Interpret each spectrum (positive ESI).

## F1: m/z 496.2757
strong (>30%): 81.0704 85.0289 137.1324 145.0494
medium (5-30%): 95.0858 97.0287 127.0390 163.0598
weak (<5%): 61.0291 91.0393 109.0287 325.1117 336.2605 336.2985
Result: [M+NH4]+ of C22H38O11; a weak lead is Jasminoside N, CC(C)=CCCC(C)=CCOC1OC(COC2OC(CO)C(O)C(O)C2O)C(O)C(O)C1O or something close to it. Retention 5.1 min.
Assigned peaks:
  163.0598 C6H11O5+
  145.0494 C6H9O4+
  137.1324 C10H17+
  127.0390 C6H7O3+
  109.0287 C6H5O2+
  97.0287 C5H5O2+
  95.0858 C7H11+
  85.0289 C4H5O2+
  81.0704 C6H9+
Candidates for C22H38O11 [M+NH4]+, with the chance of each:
  Jasminoside N, CC(C)=CCCC(C)=CCOC1OC(COC2OC(CO)C(O)C(O)C2O)C(O)C(O)C1O: 12%
  C=CC(C)(CCC=C(C)C)OC1OC(CO)C(OC2OC(CO)C(O)C(O)C2O)C(O)C1O: 9%
  CC(C)=CCCC(C)=CCOC1OC(CO)C(OC2OC(CO)C(O)C(O)C2O)C(O)C1O: 6%
  C=CC(C)(CCC=C(C)C)OC1OC(COC2OC(CO)C(O)C(O)C2O)C(O)C(O)C1O (in silico): 3%
  something else: 70%

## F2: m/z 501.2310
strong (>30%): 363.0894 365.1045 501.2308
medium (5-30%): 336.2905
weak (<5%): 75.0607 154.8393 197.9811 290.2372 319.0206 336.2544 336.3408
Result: Ion formula probably C22H38NaO11+. Retention 5.1 min.
Assigned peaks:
  501.2308 precursor
  365.1045 C12H22NaO11+
  363.0894 C12H20NaO11+

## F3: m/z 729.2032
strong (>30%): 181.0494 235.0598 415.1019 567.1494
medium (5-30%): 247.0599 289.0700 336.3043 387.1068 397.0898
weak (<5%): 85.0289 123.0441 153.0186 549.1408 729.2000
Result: Ion formula probably C35H37O17+. Retention 5.2 min.
Assigned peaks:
  729.2000 precursor
  567.1494 C29H27O12+
  549.1408 C29H25O11+
  415.1019 C21H19O9+
  387.1068 C20H19O8+
  289.0700 C15H13O6+
  247.0599 C13H11O5+
  235.0598 C12H11O5+
  181.0494 C9H9O4+
  85.0289 C4H5O2+

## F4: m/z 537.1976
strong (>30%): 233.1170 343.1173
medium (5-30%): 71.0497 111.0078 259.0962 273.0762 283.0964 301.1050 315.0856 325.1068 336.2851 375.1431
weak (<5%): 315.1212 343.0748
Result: Ion formula probably C26H33O12+. Retention 5.2 min.
Assigned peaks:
  375.1431 C20H23O7+
  343.1173 C19H19O6+
  325.1068 C19H17O5+
  315.0856 C17H15O6+
  283.0964 C17H15O4+
  273.0762 C15H13O5+
  259.0962 C15H15O4+
  233.1170 C14H17O3+
  111.0078 C5H3O3+
  71.0497 C4H7O+

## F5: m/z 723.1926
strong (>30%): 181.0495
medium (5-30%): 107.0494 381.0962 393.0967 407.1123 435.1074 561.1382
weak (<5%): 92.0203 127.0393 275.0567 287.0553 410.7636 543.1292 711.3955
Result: Ion formula probably C36H35O16+. Retention 5.3 min.
Assigned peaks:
  561.1382 C30H25O11+
  543.1292 C30H23O10+
  435.1074 C24H19O8+
  407.1123 C23H19O7+
  393.0967 C22H17O7+
  381.0962 C21H17O7+
  287.0553 C15H11O6+
  275.0567 C14H11O6+
  181.0495 C9H9O4+
  107.0494 C7H7O+

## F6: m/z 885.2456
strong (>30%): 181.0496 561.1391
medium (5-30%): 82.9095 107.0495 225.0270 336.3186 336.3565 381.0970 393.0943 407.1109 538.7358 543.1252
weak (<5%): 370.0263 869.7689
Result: Mass differences fit C12H20O10 to 561.1391. Fragments with one fitting formula: 107.0495 C7H7O+. No formula scored well. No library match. Retention 5.3 min.

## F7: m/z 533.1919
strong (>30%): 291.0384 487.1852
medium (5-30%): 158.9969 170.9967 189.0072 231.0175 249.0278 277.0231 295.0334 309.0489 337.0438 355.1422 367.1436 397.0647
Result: Mass differences fit CH2O2 to 487.1852. Formula candidates: C20H39O12P2+ (score 0.18, explains 98%). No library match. Retention 5.4 min.

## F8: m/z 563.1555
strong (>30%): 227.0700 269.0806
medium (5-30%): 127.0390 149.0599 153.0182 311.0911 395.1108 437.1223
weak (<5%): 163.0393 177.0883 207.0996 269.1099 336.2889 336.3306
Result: Ion C30H27O11+, likely [M+H]+ of C30H26O11; structure open. Retention 5.5 min.
Assigned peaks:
  437.1223 C24H21O8+
  311.0911 C18H15O5+
  269.0806 C16H13O4+
  227.0700 C14H11O3+
  153.0182 C7H5O4+
  149.0599 C9H9O2+
  127.0390 C6H7O3+

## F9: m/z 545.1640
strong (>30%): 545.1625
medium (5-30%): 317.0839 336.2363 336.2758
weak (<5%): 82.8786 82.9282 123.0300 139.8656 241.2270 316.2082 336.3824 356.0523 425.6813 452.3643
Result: The ion is C25H30NaO12+. This scan alone may not settle the call. Retention 5.5 min.

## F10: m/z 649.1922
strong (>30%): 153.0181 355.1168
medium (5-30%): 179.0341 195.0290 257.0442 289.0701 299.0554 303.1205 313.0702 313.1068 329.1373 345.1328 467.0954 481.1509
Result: Ion formula probably C34H33O13+. Another ion of the same compound would help confirm this. Retention 5.6 min.
Assigned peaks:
  481.1509 C26H25O9+
  467.0954 C24H19O10+
  355.1168 C20H19O6+
  345.1328 C19H21O6+
  329.1373 C19H21O5+
  313.1068 C18H17O5+
  313.0702 C17H13O6+
  299.0554 C16H11O6+
  289.0701 C15H13O6+
  257.0442 C14H9O5+
  195.0290 C9H7O5+
  179.0341 C9H7O4+
  153.0181 C7H5O4+

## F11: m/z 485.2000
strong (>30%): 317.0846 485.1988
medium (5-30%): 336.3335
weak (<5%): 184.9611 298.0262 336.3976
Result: Ion formula probably C21H34NaO11+. Retention 5.6 min.
Assigned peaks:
  485.1988 precursor
  317.0846 C11H18NaO9+

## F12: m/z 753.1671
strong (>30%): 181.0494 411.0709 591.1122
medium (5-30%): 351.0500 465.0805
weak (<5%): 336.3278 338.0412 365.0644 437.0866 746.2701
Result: Ion formula probably C36H33O18+. Retention 5.6 min.
Assigned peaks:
  591.1122 C30H23O13+
  465.0805 C24H17O10+
  437.0866 C23H17O9+
  411.0709 C21H15O9+
  351.0500 C19H11O7+
  181.0494 C9H9O4+

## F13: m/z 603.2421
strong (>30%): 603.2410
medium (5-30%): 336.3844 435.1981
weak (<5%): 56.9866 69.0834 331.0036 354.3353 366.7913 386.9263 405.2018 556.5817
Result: Ion formula probably C29H40NaO12+. Retention 5.7 min.

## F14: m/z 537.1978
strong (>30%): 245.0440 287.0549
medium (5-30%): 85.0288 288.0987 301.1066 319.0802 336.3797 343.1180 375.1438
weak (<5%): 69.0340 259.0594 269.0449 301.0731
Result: Mass differences fit C6H10O5 to 375.1438. Formula candidates: C26H33O12+ (score 0.87, explains 84%). Assuming C26H33O12+: fragment formulas: 375.1438 C20H23O7+, 343.1180 C19H19O6+, 319.0802 C16H15O7+, 301.1066 C17H17O5+, 287.0549 C15H11O6+, 245.0440 C13H9O5+, 85.0288 C4H5O2+. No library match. Retention 5.8 min.

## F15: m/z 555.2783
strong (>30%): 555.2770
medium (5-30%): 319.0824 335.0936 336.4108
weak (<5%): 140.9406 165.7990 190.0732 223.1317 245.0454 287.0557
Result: The ion is C26H44NaO11+. This scan alone may not settle the call. Retention 5.8 min.

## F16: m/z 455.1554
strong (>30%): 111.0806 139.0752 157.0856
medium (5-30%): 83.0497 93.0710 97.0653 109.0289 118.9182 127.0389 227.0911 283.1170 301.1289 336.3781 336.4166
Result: Ion formula probably C21H27O11+. Retention 5.9 min.
Assigned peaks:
  301.1289 C14H21O7+
  283.1170 C14H19O6+
  227.0911 C11H15O5+
  157.0856 C8H13O3+
  139.0752 C8H11O2+
  127.0389 C6H7O3+
  111.0806 C7H11O+
  109.0289 C6H5O2+
  97.0653 C6H9O+
  83.0497 C5H7O+

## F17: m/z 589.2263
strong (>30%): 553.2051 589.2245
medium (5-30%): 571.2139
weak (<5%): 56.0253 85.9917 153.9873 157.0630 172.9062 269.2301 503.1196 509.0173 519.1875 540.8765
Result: Ion formula probably C28H38NaO12+. Retention 6.0 min.
Assigned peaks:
  589.2245 precursor
  571.2139 C28H36NaO11+ (H2O lost)
  519.1875 C26H31O11+ (C2H7NaO lost)
  157.0630 C9H10NaO+

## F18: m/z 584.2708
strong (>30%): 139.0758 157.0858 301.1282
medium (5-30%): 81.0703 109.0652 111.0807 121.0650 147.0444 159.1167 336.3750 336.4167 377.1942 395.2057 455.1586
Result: Ion formula probably C28H42NO12+. Another ion of the same compound would help confirm this. Retention 6.0 min.
Assigned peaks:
  395.2057 C21H31O7+
  377.1942 C21H29O6+
  301.1282 C14H21O7+
  159.1167 C12H15+
  157.0858 C8H13O3+
  147.0444 C9H7O2+
  139.0758 C8H11O2+
  121.0650 C8H9O+
  111.0807 C7H11O+
  109.0652 C7H9O+
  81.0703 C6H9+

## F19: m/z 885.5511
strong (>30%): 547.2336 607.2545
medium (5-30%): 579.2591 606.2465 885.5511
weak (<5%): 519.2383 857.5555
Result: [M+H]+ of C55H72N4O6; a weak lead is Pheophytin-b, C=Cc1c(C)c2cc3nc(c4c5[nH]c(cc6nc(cc1[nH]2)C(C=O)=C6CC)c(C)c5C(=O)C4C(=O)OC)C(CCC(=O)OCC=C(C)CCCC(C)CCCC(C)CCCC(C)C)C3C or something close to it. Retention 7.7 min.
Assigned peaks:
  885.5511 precursor
  857.5555 C54H73N4O5+ (CO lost)
  607.2545 C35H35N4O6+
  606.2465 C35H34N4O6+•
  579.2591 C34H35N4O5+
  547.2336 C33H31N4O4+
Candidates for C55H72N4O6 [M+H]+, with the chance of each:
  Pheophytin-b, C=Cc1c(C)c2cc3nc(c4c5[nH]c(cc6nc(cc1[nH]2)C(C=O)=C6CC)c(C)c5C(=O)C4C(=O)OC)C(CCC(=O)OCC=C(C)CCCC(C)CCCC(C)CCCC(C)C)C3C: 67%
  something else: 33%

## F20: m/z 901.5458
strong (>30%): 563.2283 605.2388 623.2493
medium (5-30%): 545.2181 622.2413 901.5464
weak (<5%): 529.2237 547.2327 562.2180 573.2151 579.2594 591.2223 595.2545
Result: [M+H]+ of C55H72N4O7; a weak lead is C=CC1=C(C)C2=NC1=CC1=NC(=C(CC)C1=CO)C=c1[nH]c3c(c1C)C(=O)C(O)(C(=O)OC)C=3C1=NC(=C2)C(C)C1CCC(=O)OCC=C(C)CCCC(C)CCCC(C)CCCC(C)C or something close to it. Retention 7.7 min.
Assigned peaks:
  901.5464 precursor
  623.2493 C35H35N4O7+
  622.2413 C35H34N4O7+•
  605.2388 C35H33N4O6+
  573.2151 C34H29N4O5+
  563.2283 C33H31N4O5+
  545.2181 C33H29N4O4+
Candidates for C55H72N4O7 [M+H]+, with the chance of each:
  C=CC1=C(C)C2=NC1=CC1=NC(=C(CC)C1=CO)C=c1[nH]c3c(c1C)C(=O)C(O)(C(=O)OC)C=3C1=NC(=C2)C(C)C1CCC(=O)OCC=C(C)CCCC(C)CCCC(C)CCCC(C)C: 51%
  something else: 49%

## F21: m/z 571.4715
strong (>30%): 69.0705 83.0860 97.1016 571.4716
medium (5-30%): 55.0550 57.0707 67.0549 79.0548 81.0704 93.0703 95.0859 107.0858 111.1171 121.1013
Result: Ion formula probably C37H63O4+. Retention 7.7 min.
Assigned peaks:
  571.4716 precursor
  121.1013 C9H13+
  111.1171 C8H15+
  107.0858 C8H11+
  97.1016 C7H13+
  95.0859 C7H11+
  93.0703 C7H9+
  83.0860 C6H11+
  81.0704 C6H9+
  79.0548 C6H7+
  69.0705 C5H9+
  67.0549 C5H7+
  57.0707 C4H9+
  55.0550 C4H7+

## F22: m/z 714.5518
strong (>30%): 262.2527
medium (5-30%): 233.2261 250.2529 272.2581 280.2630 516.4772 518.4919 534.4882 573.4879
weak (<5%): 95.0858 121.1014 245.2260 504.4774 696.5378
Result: Tentatively the lipid HexCer 34:2;O3 (C40H75NO9, [M+H]+). Retention 8.1 min.
Assigned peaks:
  573.4879 C37H65O4+
  534.4882 C34H64NO3+
  518.4919 C34H64NO2+
  516.4772 C34H62NO2+
  504.4774 C33H62NO2+
  280.2630 C18H34NO+
  272.2581 C16H34NO2+
  262.2527 C18H32N+
  250.2529 C17H32N+
  245.2260 C18H29+
  233.2261 C17H29+

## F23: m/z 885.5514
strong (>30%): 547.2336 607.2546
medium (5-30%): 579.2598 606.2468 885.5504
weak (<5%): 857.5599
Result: [M+H]+ of C55H72N4O6; a weak lead is Pheophytin-b, C=Cc1c(C)c2cc3nc(c4c5[nH]c(cc6nc(cc1[nH]2)C(C=O)=C6CC)c(C)c5C(=O)C4C(=O)OC)C(CCC(=O)OCC=C(C)CCCC(C)CCCC(C)CCCC(C)C)C3C or something close to it. Retention 8.3 min.
Assigned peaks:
  885.5504 precursor
  607.2546 C35H35N4O6+
  606.2468 C35H34N4O6+•
  579.2598 C34H35N4O5+
  547.2336 C33H31N4O4+
Candidates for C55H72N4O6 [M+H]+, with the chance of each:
  Pheophytin-b, C=Cc1c(C)c2cc3nc(c4c5[nH]c(cc6nc(cc1[nH]2)C(C=O)=C6CC)c(C)c5C(=O)C4C(=O)OC)C(CCC(=O)OCC=C(C)CCCC(C)CCCC(C)CCCC(C)C)C3C: 67%
  something else: 33%

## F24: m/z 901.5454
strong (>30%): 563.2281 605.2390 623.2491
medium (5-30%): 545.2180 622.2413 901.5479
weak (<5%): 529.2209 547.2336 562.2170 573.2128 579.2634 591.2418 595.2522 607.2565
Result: [M+H]+ of C55H72N4O7; a weak lead is C=CC1=C(C)C2=NC1=CC1=NC(=C(CC)C1=CO)C=c1[nH]c3c(c1C)C(=O)C(O)(C(=O)OC)C=3C1=NC(=C2)C(C)C1CCC(=O)OCC=C(C)CCCC(C)CCCC(C)CCCC(C)C or something close to it. Retention 8.3 min.
Assigned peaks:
  901.5479 precursor
  623.2491 C35H35N4O7+
  622.2413 C35H34N4O7+•
  605.2390 C35H33N4O6+
  573.2128 C34H29N4O5+
  563.2281 C33H31N4O5+
  545.2180 C33H29N4O4+
Candidates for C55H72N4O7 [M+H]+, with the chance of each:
  C=CC1=C(C)C2=NC1=CC1=NC(=C(CC)C1=CO)C=c1[nH]c3c(c1C)C(=O)C(O)(C(=O)OC)C=3C1=NC(=C2)C(C)C1CCC(=O)OCC=C(C)CCCC(C)CCCC(C)CCCC(C)C: 50%
  something else: 50%

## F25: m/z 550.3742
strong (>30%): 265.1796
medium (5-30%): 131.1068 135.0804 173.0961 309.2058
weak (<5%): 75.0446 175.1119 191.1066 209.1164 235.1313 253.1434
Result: [M+NH4]+ of C31H48O7; best candidate, uncertain: CCCCOCCOCC(O)COc1ccc(C(C)(C)c2ccc(OCC(O)COCCCC)cc2)cc1. Retention 8.4 min.
Assigned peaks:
  309.2058 C18H29O4+
  265.1796 C16H25O3+
  253.1434 C14H21O4+
  173.0961 C12H13O+
  135.0804 C9H11O+
  131.1068 C7H15O2+
Candidates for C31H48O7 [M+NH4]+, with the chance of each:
  CCCCOCCOCC(O)COc1ccc(C(C)(C)c2ccc(OCC(O)COCCCC)cc2)cc1: 65%
  CC(C)COCCOCC(O)COc1ccc(C(C)(C)c2ccc(OCC(O)COCC(C)C)cc2)cc1 (in silico): 3%
  something else: 32%

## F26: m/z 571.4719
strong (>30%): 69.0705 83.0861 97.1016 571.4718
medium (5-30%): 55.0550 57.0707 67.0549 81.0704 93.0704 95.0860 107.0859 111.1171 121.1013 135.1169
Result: Ion formula probably C37H63O4+. Retention 8.5 min.
Assigned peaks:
  571.4718 precursor
  135.1169 C10H15+
  121.1013 C9H13+
  111.1171 C8H15+
  107.0859 C8H11+
  97.1016 C7H13+
  95.0860 C7H11+
  93.0704 C7H9+
  83.0861 C6H11+
  81.0704 C6H9+
  69.0705 C5H9+
  67.0549 C5H7+
  57.0707 C4H9+
  55.0550 C4H7+

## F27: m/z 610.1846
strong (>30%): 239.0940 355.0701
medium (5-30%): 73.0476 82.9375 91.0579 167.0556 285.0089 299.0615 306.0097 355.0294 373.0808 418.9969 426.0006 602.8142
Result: Likely siloxane background ion. This scan alone may not settle the call. Retention 8.8 min.

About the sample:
Organism: Malus domestica
Instrument: Orbitrap Fusion
Study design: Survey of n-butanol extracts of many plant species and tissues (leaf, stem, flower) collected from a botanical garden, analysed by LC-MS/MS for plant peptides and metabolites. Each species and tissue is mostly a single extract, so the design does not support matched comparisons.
Material: stem
Setting: botanical garden, adult live plants
Project: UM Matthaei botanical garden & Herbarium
Keywords: Plant peptides
